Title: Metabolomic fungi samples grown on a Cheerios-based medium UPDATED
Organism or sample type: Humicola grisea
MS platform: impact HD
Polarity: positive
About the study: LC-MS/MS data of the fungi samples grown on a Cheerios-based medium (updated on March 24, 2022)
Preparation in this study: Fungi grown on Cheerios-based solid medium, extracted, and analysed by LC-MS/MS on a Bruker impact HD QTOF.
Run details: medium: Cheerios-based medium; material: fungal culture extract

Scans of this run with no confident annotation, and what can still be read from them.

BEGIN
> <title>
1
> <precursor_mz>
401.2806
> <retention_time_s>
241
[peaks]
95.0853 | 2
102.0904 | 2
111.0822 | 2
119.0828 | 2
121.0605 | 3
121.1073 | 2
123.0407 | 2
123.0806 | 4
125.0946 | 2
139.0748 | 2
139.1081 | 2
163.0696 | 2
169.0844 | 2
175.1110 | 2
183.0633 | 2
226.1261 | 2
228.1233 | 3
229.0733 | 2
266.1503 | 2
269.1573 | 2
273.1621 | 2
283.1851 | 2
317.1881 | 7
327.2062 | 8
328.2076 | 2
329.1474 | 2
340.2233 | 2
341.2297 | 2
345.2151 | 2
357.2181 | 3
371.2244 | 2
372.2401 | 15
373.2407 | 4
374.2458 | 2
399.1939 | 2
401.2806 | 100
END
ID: Losses from the precursor: C4H8 to 345.2151. By mass alone: 95.0853 C7H11+. Ranked ion formulas (unconfirmed): C24H37N2O3+, score 0.14. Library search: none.

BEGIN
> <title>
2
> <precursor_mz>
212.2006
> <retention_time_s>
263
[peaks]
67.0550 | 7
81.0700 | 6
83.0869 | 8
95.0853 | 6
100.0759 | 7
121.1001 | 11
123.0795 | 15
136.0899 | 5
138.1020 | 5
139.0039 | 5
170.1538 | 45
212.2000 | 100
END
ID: [M+H]+ of C13H25NO; best candidate, uncertain: N-Ethyl-4-menthane-3-carboxamide, CCNC(=O)C1CC(C)CCC1C(C)C. Class: Prenol lipids.
Peak assignments: 67.0550 = C5H7+ loss of C8H19NO | 81.0700 = C6H9+ loss of C7H17NO | 95.0853 = C7H11+ loss of C6H15NO | 100.0759 = C5H10NO+ loss of C8H16 | 170.1538 = C10H20NO+ loss of C3H6 | 212.2000 = C13H26NO+ (precursor)
Ranked candidates for C13H25NO [M+H]+: N-Ethyl-4-menthane-3-carboxamide, CCNC(=O)C1CC(C)CCC1C(C)C (0.66) | not listed (0.34)

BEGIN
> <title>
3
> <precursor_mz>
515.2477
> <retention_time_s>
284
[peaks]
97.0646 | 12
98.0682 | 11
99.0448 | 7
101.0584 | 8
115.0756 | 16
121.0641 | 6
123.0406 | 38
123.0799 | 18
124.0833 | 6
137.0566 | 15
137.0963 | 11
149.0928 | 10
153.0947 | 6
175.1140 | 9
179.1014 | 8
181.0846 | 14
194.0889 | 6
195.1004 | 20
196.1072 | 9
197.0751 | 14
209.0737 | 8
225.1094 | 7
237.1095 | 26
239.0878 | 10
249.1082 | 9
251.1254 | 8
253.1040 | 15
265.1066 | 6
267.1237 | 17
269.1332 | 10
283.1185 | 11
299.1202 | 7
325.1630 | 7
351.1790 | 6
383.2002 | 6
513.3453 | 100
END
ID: Tentative composition C21H35N6O9+. This spectrum alone may not be enough to confirm it.
Peak assignments: 97.0646 = C6H9O+ | 99.0448 = C5H7O2+ | 115.0756 = C6H11O2+ | 137.0963 = C9H13O+ | 149.0928 = C5H13N2O3+ | 196.1072 = C9H14N3O2+ | 225.1094 = C8H13N6O2+ | 299.1202 = C8H19N4O8+

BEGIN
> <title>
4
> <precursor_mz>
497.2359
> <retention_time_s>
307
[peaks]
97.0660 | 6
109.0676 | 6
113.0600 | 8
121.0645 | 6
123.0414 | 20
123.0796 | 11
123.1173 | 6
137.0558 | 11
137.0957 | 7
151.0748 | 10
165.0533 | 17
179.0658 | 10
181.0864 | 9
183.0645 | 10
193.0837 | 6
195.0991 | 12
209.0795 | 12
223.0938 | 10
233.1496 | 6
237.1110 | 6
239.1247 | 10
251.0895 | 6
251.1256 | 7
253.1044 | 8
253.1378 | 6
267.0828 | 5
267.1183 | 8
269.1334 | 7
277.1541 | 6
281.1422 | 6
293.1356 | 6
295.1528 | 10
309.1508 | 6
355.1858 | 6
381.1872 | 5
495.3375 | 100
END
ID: By mass alone: 123.1173 C9H15+. Formula: undetermined. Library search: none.

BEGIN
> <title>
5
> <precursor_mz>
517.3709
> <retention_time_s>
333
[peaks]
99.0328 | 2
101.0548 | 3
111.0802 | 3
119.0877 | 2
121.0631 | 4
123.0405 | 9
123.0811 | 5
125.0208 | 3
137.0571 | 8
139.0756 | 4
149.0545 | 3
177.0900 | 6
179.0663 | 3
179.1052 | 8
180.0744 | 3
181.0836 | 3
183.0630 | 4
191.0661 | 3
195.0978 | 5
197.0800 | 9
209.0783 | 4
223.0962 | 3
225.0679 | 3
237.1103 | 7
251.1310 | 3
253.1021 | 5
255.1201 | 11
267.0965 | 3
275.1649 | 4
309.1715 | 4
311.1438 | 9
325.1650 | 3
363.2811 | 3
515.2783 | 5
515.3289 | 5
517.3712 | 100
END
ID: Ranked ion formulas (unconfirmed): C26H54NaO8+, score 0.15. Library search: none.

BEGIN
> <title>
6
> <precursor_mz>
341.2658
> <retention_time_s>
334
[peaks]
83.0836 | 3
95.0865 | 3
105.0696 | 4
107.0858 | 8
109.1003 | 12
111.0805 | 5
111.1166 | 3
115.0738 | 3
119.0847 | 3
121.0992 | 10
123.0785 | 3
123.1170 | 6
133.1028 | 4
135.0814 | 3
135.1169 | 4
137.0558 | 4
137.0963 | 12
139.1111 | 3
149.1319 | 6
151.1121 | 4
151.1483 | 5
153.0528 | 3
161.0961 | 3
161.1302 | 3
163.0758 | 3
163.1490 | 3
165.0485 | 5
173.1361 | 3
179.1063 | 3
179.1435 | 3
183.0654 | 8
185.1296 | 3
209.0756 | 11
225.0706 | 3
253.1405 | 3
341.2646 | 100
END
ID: By mass alone: 149.1319 C11H17+, 137.0963 C9H13O+, 135.1169 C10H15+, 135.0814 C9H11O+, 123.1170 C9H15+, 111.1166 C8H15+, 107.0858 C8H11+, 105.0696 C8H9+, 95.0865 C7H11+. Formula: undetermined. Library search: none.

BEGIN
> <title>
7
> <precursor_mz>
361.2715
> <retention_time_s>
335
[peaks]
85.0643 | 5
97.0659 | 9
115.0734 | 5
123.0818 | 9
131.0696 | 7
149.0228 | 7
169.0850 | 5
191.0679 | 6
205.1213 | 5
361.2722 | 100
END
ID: The ion is C21H38NaO3+. Another ion of the same compound would help confirm this.

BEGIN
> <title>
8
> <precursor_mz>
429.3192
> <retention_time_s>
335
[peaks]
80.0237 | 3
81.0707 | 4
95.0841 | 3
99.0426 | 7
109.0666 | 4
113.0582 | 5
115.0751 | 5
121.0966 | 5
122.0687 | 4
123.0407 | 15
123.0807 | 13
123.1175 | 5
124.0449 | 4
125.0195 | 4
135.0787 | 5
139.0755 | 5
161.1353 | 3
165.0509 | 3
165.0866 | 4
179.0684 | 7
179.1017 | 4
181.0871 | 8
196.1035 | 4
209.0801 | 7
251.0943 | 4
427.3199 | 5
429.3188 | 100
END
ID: By mass alone: 123.1175 C9H15+, 121.0966 C4H13N2O2+, 81.0707 C6H9+. Formula: undetermined. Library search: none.

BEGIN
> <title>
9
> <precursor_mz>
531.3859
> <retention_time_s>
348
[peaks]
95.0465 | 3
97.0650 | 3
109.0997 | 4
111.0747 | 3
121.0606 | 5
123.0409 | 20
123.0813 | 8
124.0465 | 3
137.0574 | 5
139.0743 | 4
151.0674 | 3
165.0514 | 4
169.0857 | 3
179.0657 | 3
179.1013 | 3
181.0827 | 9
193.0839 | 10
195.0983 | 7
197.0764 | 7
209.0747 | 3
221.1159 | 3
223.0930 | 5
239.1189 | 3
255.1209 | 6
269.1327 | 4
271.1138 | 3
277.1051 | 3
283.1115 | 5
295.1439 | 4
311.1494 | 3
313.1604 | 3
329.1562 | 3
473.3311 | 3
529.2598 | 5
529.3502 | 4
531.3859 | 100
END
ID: Formula: undetermined. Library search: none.

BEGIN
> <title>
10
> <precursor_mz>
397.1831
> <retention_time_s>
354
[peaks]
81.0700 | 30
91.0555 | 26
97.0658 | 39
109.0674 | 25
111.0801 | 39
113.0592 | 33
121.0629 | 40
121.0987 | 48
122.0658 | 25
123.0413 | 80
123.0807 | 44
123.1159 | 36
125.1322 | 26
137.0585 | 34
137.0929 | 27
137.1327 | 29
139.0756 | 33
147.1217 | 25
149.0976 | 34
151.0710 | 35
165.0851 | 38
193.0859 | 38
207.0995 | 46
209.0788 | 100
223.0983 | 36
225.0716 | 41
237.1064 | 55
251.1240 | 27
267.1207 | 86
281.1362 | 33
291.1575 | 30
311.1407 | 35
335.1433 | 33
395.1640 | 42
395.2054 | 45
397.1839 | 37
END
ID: Losses from the precursor: C6H10O4 to 251.1240. By mass alone: 137.1327 C10H17+, 125.1322 C9H17+, 97.0658 C6H9O+, 81.0700 C6H9+. Formula: undetermined. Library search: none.

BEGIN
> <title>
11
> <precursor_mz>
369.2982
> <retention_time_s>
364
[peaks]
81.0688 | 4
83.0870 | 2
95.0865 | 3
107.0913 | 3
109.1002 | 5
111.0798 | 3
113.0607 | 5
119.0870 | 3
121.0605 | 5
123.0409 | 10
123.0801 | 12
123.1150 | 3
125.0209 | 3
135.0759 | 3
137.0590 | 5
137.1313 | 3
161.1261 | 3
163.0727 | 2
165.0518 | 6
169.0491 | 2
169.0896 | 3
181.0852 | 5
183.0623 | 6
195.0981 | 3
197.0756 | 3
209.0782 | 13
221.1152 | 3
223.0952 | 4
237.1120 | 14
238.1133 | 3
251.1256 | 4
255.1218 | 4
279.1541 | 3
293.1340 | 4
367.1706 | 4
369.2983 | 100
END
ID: By mass alone: 113.0607 C6H9O2+, 95.0865 C7H11+. Formula: undetermined. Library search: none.

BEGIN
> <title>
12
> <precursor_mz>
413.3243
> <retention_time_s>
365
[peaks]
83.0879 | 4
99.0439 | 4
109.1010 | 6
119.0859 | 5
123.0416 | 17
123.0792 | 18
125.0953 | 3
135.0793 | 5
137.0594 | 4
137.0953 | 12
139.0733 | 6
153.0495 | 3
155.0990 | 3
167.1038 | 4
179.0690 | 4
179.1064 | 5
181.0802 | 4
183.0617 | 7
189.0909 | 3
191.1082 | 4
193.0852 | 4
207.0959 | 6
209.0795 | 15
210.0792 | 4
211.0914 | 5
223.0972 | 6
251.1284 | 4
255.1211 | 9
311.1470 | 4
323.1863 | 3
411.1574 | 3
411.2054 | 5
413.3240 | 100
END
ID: By mass alone: 119.0859 C9H11+, 109.1010 C8H13+. Formula: undetermined. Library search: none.

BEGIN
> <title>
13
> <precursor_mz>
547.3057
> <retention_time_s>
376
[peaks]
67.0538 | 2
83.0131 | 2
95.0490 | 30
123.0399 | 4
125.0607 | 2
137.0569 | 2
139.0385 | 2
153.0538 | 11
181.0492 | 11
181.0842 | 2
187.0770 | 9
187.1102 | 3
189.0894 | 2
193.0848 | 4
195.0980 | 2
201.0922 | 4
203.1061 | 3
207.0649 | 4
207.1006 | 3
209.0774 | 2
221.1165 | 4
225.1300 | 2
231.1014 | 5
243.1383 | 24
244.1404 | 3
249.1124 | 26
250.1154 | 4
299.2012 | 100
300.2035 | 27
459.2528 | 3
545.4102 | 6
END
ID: Ranked ion formulas (unconfirmed): C26H47N2O8S+, score 0.09. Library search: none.

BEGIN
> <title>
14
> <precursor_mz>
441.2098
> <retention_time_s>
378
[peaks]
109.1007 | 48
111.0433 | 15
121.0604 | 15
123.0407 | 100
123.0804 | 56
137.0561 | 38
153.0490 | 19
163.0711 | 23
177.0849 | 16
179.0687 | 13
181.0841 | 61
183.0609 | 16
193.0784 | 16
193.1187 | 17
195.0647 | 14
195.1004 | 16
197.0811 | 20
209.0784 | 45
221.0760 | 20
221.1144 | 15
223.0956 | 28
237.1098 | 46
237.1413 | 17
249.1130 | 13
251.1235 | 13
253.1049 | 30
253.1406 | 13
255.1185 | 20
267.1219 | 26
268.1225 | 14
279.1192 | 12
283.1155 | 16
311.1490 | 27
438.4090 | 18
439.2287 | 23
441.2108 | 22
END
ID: Likely formula C20H34O9 ([M+Na]+, ion C20H34NaO9+). A better scan would help confirm this.
Peak assignments: 109.1007 = C8H13+ | 111.0433 = C6H7O2+ | 193.1187 = C10H18NaO2+ | 195.0647 = C10H11O4+ | 221.1144 = C11H18NaO3+ | 251.1235 = C12H20NaO4+ loss of C8H14O5 | 279.1192 = C13H20NaO5+ loss of C7H14O4 | 311.1490 = C16H23O6+ loss of C4H11NaO3 | 441.2108 = C20H34NaO9+ (precursor)

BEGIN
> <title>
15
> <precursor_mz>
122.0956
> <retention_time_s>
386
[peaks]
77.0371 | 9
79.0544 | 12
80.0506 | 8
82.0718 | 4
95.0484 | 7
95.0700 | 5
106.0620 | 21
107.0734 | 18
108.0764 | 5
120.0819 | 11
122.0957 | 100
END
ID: The ion is C8H12N+. A better scan would help confirm this.
